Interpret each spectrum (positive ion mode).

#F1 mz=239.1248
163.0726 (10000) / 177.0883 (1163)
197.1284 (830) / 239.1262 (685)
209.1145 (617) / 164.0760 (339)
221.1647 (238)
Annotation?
No annotation. Retention 557 s.

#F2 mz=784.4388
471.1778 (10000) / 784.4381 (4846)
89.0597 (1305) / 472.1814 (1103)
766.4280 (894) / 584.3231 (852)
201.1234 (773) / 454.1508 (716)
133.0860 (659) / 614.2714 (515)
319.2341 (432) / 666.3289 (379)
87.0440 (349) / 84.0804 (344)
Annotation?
Low-mass fragments fit 133.0860 C6H13O3+, 89.0597 C4H9O2+. Retention 555 s.

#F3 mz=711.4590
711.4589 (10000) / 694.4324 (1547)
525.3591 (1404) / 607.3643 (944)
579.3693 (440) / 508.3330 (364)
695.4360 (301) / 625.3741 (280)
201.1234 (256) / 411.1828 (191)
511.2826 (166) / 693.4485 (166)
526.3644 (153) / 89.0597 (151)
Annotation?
Precursor loses NH3 to 694.4324, H2O to 693.4485. Low-mass fragments fit 89.0597 C4H9O2+. Retention 557 s.

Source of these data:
Sample origin: Micromonospora chokoriensis
Instrument: Q Exactive
Extract: Bligh and Dyer extraction, lower layer, methanol reconstituted
Method: Q Exactive
Medium: A1 agar
Study: Micromonospora DesFerrioxamines
MassIVE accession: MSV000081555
